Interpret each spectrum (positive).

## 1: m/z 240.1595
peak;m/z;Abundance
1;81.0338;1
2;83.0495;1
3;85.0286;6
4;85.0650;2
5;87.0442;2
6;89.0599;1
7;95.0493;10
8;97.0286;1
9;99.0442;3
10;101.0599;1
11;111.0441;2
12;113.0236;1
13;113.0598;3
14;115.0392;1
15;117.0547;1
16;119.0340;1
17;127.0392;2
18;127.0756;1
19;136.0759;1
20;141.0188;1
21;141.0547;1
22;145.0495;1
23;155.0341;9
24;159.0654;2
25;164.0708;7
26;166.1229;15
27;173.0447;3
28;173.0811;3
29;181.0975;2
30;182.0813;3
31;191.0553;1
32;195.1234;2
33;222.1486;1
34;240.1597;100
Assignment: Likely formula C13H21NO3 ([M+H]+, ion C13H22NO3+). This scan alone may not settle the call. Confidence 0.73. Retention 58 s.
Annotated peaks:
  81.0338 C5H5O+
  83.0495 C5H7O+
  85.0286 C4H5O2+
  85.0650 C5H9O+
  87.0442 C4H7O2+
  95.0493 C6H7O+
  97.0286 C5H5O2+
  99.0442 C5H7O2+
  101.0599 C5H9O2+
  111.0441 C6H7O2+
  113.0236 C5H5O3+
  113.0598 C6H9O2+
  115.0392 C5H7O3+
  117.0547 C5H9O3+
  127.0392 C6H7O3+
  127.0756 C7H11O2+
  136.0759 C8H10NO+
  141.0547 C7H9O3+ (loss of C6H13N)
  166.1229 C10H16NO+ (loss of C3H6O2)
  182.0813 C9H12NO3+ (loss of C4H10)
  222.1486 C13H20NO2+ (loss of H2O)
  240.1597 C13H22NO3+ precursor

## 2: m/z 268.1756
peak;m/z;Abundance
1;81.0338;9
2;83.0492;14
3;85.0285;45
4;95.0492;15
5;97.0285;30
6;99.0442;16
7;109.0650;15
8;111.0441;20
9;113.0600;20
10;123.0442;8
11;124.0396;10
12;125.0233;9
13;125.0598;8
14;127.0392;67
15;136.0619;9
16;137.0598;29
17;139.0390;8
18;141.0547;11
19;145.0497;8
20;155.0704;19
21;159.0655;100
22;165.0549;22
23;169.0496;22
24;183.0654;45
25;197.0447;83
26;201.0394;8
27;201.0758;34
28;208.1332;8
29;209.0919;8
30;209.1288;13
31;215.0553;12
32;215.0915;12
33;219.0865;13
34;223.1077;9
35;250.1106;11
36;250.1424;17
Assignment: Small ions: 136.0619 C5H6N5+. Retention 57 s.

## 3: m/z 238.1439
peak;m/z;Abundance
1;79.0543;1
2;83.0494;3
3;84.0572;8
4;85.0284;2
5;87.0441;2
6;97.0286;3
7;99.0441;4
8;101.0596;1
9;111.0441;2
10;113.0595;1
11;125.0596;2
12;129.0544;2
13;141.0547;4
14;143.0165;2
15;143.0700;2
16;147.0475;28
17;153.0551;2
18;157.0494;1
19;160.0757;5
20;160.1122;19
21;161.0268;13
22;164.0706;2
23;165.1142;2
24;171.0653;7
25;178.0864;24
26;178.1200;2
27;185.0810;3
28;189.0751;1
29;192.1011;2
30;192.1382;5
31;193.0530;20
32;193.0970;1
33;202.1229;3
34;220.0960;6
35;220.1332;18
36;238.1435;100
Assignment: Likely formula C13H19NO3 ([M+H]+, ion C13H20NO3+). Confidence 0.92. Retention 69 s.
Annotated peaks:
  79.0543 C6H7+
  83.0494 C5H7O+
  85.0284 C4H5O2+
  87.0441 C4H7O2+
  97.0286 C5H5O2+
  99.0441 C5H7O2+
  101.0596 C5H9O2+
  111.0441 C6H7O2+
  113.0595 C6H9O2+
  125.0596 C7H9O2+
  129.0544 C6H9O3+
  141.0547 C7H9O3+ (loss of C6H11N)
  143.0700 C7H11O3+ (loss of C6H9N)
  153.0551 C8H9O3+ (loss of C5H11N)
  160.0757 C10H10NO+ (loss of C3H10O2)
  160.1122 C11H14N+ (loss of C2H6O3)
  164.0706 C9H10NO2+ (loss of C4H10O)
  178.0864 C10H12NO2+ (loss of C3H8O)
  192.1382 C12H18NO+ (loss of CH2O2)
  202.1229 C13H16NO+ (loss of 2 H2O)
  220.1332 C13H18NO2+ (loss of H2O)
  238.1435 C13H20NO3+ precursor

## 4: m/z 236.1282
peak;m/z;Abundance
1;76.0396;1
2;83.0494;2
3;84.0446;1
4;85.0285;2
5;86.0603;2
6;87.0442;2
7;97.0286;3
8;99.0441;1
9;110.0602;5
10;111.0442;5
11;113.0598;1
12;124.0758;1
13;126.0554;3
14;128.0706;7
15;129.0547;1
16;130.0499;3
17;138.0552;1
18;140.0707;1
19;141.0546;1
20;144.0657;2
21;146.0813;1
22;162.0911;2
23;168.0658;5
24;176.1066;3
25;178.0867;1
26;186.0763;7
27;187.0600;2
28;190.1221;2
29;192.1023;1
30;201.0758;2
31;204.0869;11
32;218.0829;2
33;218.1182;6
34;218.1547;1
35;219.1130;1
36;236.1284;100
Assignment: The ion is C13H18NO3+. Confidence 0.99. Retention 69 s.
Annotated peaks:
  76.0396 C2H6NO2+
  83.0494 C5H7O+
  84.0446 C4H6NO+
  85.0285 C4H5O2+
  86.0603 C4H8NO+
  87.0442 C4H7O2+
  97.0286 C5H5O2+
  99.0441 C5H7O2+
  110.0602 C6H8NO+
  111.0442 C6H7O2+
  113.0598 C6H9O2+
  124.0758 C7H10NO+
  126.0554 C6H8NO2+
  128.0706 C6H10NO2+
  129.0547 C6H9O3+
  130.0499 C5H8NO3+
  138.0552 C7H8NO2+ (loss of C6H10O)
  140.0707 C7H10NO2+ (loss of C6H8O)
  141.0546 C7H9O3+ (loss of C6H9N)
  144.0657 C6H10NO3+ (loss of C7H8)
  146.0813 C6H12NO3+ (loss of C7H6)
  162.0911 C10H12NO+ (loss of C3H6O2)
  168.0658 C8H10NO3+ (loss of C5H8)
  176.1066 C11H14NO+ (loss of C2H4O2)
  178.0867 C10H12NO2+ (loss of C3H6O)
  190.1221 C12H16NO+ (loss of CH2O2)
  192.1023 C11H14NO2+ (loss of C2H4O)
  218.1182 C13H16NO2+ (loss of H2O)
  236.1284 C13H18NO3+ precursor

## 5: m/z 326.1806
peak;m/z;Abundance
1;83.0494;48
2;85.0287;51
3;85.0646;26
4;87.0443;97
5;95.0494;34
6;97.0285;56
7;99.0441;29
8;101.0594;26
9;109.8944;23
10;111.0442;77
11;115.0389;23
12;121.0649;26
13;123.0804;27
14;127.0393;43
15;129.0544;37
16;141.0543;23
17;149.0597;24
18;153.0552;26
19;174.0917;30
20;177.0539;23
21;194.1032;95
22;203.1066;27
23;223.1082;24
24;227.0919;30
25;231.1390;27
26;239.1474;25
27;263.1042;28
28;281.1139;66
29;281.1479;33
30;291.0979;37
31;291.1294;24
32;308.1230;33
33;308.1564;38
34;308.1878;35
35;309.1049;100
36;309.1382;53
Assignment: Small ions: 153.0552 C8H9O3+, 127.0393 C6H7O3+, 123.0804 C8H11O+, 121.0649 C8H9O+, 115.0389 C5H7O3+, 111.0442 C6H7O2+, 101.0594 C5H9O2+, 99.0441 C5H7O2+, 97.0285 C5H5O2+, 95.0494 C6H7O+, 87.0443 C4H7O2+, 85.0646 C5H9O+, 85.0287 C4H5O2+, 83.0494 C5H7O+. Retention 71 s.

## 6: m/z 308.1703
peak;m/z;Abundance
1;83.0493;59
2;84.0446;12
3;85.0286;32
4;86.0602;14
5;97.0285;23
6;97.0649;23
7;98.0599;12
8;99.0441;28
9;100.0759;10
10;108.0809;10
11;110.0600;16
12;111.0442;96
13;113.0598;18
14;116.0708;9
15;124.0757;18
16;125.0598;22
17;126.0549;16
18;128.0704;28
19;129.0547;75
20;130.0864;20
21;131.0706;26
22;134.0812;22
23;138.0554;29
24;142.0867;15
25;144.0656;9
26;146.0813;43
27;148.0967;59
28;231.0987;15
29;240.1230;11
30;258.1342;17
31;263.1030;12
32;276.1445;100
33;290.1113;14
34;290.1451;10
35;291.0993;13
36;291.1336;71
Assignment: Formula candidates: C13H26NO7+ 0.82. Under C13H26NO7+: fragment formulas: 276.1445 C12H22NO6+, 258.1342 C12H20NO5+, 240.1230 C12H18NO4+, 131.0706 C6H11O3+, 129.0547 C6H9O3+, 125.0598 C7H9O2+, 113.0598 C6H9O2+, 111.0442 C6H7O2+, 99.0441 C5H7O2+, 97.0649 C6H9O+, 97.0285 C5H5O2+, 85.0286 C4H5O2+, 83.0493 C5H7O+. Precursor loses CH4O to 276.1445. Retention 80 s.

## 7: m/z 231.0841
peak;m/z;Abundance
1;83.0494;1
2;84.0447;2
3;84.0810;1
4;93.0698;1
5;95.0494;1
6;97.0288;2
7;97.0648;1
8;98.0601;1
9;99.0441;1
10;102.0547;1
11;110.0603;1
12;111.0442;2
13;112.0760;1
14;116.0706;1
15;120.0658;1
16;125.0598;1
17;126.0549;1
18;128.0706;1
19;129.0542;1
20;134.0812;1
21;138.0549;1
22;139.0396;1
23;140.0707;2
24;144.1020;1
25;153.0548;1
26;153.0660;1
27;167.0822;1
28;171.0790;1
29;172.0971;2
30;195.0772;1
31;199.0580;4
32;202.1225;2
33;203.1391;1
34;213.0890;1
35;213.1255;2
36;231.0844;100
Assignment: Precursor loses CH4O to 199.0580. Small ions: 167.0822 C8H11N2O2+, 153.0660 C7H9N2O2+, 140.0707 C7H10NO2+, 138.0549 C7H8NO2+, 128.0706 C6H10NO2+, 126.0549 C6H8NO2+, 120.0658 C4H10NO3+, 112.0760 C6H10NO+, 110.0603 C6H8NO+, 102.0547 C4H8NO2+, 98.0601 C5H8NO+, 95.0494 C6H7O+, 93.0698 C7H9+, 84.0810 C5H10N+, 84.0447 C4H6NO+. Often a marker: 84.0810 (lysine or pipecolate immonium), 84.0447 (glutamate or glutamine fragment); isomers are possible. Retention 56 s.

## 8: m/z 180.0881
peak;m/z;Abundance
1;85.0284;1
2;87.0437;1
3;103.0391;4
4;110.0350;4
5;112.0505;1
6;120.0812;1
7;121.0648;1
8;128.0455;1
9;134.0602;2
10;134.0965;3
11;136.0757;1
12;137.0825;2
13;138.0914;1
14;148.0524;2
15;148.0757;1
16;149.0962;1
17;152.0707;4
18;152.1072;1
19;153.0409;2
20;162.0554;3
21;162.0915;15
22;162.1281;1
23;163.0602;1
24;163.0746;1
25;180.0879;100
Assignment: Likely formula C7H9N5O ([M+H]+, ion C7H10N5O+). Retention 65 s.

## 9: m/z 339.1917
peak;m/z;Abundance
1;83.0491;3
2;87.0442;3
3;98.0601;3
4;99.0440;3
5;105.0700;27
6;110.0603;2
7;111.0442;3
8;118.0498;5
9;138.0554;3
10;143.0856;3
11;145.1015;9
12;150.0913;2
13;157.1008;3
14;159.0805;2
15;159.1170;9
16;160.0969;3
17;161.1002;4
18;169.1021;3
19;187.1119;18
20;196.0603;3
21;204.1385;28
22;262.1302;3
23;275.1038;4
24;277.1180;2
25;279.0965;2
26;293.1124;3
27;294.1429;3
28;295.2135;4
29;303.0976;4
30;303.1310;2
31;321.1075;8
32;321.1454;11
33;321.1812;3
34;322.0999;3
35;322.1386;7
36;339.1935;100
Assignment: Best ion formula, uncertain: C17H27N2O5+. Another ion of the same compound would help confirm this. Confidence 0.65. Retention 69 s.
Annotated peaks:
  83.0491 C5H7O+
  87.0442 C4H7O2+
  98.0601 C5H8NO+
  99.0440 C5H7O2+
  105.0700 C8H9+
  110.0603 C6H8NO+
  111.0442 C6H7O2+
  118.0498 C4H8NO3+
  138.0554 C7H8NO2+
  143.0856 C11H11+
  145.1015 C11H13+
  150.0913 C9H12NO+
  157.1008 C12H13+
  159.0805 C11H11O+
  159.1170 C12H15+
  160.0969 C7H14NO3+
  169.1021 C13H13+
  187.1119 C13H15O+
  196.0603 C9H10NO4+
  204.1385 C13H18NO+
  277.1180 C14H17N2O4+ (loss of C3H10O)
  321.1812 C17H25N2O4+ (loss of H2O)
  339.1935 C17H27N2O5+ precursor

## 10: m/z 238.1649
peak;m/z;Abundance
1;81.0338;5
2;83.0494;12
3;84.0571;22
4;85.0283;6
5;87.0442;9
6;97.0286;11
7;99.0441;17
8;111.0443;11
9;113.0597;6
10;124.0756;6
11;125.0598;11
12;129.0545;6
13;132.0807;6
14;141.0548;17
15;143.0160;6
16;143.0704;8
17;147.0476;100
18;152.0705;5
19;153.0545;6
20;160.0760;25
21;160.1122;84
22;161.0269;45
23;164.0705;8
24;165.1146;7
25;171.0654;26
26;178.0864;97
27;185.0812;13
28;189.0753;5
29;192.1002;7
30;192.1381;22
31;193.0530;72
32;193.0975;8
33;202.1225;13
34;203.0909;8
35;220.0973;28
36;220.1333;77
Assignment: Best ion formula, uncertain: C10H24NO5+. Another ion of the same compound would help confirm this. Retention 69 s.

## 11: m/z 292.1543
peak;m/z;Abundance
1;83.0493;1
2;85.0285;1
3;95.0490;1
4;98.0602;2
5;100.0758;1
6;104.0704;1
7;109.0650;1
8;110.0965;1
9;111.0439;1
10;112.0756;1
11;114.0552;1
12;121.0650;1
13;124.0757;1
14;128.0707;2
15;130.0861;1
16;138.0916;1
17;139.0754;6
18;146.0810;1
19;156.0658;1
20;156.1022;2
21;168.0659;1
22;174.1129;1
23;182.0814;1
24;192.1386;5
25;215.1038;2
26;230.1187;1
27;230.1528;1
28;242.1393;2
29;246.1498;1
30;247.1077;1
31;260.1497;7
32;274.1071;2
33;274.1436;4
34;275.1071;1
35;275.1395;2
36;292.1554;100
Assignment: Likely formula C16H21NO4 ([M+H]+, ion C16H22NO4+). Confidence 0.71. Retention 78 s.
Annotated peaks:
  83.0493 C5H7O+
  85.0285 C4H5O2+
  95.0490 C6H7O+
  98.0602 C5H8NO+
  100.0758 C5H10NO+
  104.0704 C4H10NO2+
  109.0650 C7H9O+
  110.0965 C7H12N+
  111.0439 C6H7O2+
  112.0756 C6H10NO+
  114.0552 C5H8NO2+
  121.0650 C8H9O+
  124.0757 C7H10NO+
  128.0707 C6H10NO2+
  130.0861 C6H12NO2+
  138.0916 C8H12NO+
  139.0754 C8H11O2+
  146.0810 C6H12NO3+
  156.0658 C7H10NO3+
  156.1022 C8H14NO2+
  168.0659 C8H10NO3+
  174.1129 C8H16NO3+
  182.0814 C9H12NO3+
  192.1386 C12H18NO+
  230.1187 C14H16NO2+ (loss of C2H6O2)
  242.1393 C12H20NO4+ (loss of C4H2)
  246.1498 C15H20NO2+ (loss of CH2O2)
  274.1436 C16H20NO3+ (loss of H2O)
  292.1554 C16H22NO4+ precursor

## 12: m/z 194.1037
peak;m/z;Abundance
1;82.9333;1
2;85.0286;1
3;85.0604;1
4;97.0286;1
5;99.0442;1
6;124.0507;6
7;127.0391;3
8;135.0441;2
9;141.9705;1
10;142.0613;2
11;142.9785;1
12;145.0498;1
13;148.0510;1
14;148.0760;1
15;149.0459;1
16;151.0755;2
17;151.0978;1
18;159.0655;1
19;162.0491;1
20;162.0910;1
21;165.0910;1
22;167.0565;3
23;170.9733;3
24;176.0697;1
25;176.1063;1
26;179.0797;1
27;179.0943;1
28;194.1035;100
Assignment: Precursor loses H2O + NH3 to 159.0655, HNCO to 151.0978, C2H7N to 149.0459. Small ions: 151.0978 C7H11N4+, 151.0755 C9H11O2+, 149.0459 C6H5N4O+, 124.0507 C5H6N3O+. Retention 64 s.

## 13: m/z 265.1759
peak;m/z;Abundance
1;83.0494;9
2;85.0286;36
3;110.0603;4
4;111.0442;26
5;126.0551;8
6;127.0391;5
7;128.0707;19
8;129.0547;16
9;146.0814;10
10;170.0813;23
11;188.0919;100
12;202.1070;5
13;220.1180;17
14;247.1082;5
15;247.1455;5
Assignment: Best ion formula, uncertain: C11H25N2O5+. This scan alone may not settle the call. Confidence 0.72. Retention 64 s.
Annotated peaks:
  83.0494 C5H7O+
  85.0286 C4H5O2+
  110.0603 C6H8NO+
  111.0442 C6H7O2+
  126.0551 C6H8NO2+
  127.0391 C6H7O3+
  128.0707 C6H10NO2+
  129.0547 C6H9O3+
  146.0814 C6H12NO3+
  170.0813 C8H12NO3+ (loss of C3H13NO2)
  188.0919 C8H14NO4+ (loss of C3H11NO)
  202.1070 C9H16NO4+ (loss of C2H9NO)
  220.1180 C9H18NO5+ (loss of C2H7N)

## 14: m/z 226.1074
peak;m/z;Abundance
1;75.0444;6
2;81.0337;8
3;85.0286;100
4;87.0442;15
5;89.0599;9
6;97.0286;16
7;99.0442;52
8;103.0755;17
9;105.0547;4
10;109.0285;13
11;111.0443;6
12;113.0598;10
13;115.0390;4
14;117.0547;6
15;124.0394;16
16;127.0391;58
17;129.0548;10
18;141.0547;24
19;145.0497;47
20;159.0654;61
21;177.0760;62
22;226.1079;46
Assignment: Small ions: 159.0654 C7H11O4+, 145.0497 C6H9O4+, 141.0547 C7H9O3+, 129.0548 C6H9O3+, 127.0391 C6H7O3+, 124.0394 C6H6NO2+, 117.0547 C5H9O3+, 113.0598 C6H9O2+, 111.0443 C6H7O2+, 109.0285 C6H5O2+, 103.0755 C5H11O2+, 99.0442 C5H7O2+, 97.0286 C5H5O2+, 89.0599 C4H9O2+, 87.0442 C4H7O2+, 85.0286 C4H5O2+, 81.0337 C5H5O+, 75.0444 C3H7O2+. Retention 63 s.

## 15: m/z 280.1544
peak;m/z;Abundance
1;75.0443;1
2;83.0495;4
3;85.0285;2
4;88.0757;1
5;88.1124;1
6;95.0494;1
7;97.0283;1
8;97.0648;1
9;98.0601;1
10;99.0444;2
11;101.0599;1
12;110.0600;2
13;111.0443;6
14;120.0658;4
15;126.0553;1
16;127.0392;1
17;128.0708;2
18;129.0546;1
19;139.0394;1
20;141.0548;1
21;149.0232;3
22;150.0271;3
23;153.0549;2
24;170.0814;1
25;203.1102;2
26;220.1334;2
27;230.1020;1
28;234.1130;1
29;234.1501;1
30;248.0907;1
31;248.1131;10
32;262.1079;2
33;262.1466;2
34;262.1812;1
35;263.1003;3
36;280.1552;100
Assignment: Best ion formula, uncertain: C15H22NO4+. Confidence 0.77. Retention 75 s.
Annotated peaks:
  75.0443 C3H7O2+
  83.0495 C5H7O+
  85.0285 C4H5O2+
  88.0757 C4H10NO+
  88.1124 C5H14N+
  95.0494 C6H7O+
  97.0283 C5H5O2+
  97.0648 C6H9O+
  98.0601 C5H8NO+
  99.0444 C5H7O2+
  101.0599 C5H9O2+
  110.0600 C6H8NO+
  111.0443 C6H7O2+
  120.0658 C4H10NO3+
  126.0553 C6H8NO2+
  127.0392 C6H7O3+
  128.0708 C6H10NO2+
  129.0546 C6H9O3+
  139.0394 C7H7O3+
  141.0548 C7H9O3+
  149.0232 C8H5O3+
  153.0549 C8H9O3+
  170.0814 C8H12NO3+
  220.1334 C13H18NO2+ (loss of C2H4O2)
  234.1130 C13H16NO3+ (loss of C2H6O)
  280.1552 C15H22NO4+ precursor

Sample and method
Source given for the study: Ocean Environmental Samples
Instrument: Q Exactive
This injection: method: Q Exactive
Data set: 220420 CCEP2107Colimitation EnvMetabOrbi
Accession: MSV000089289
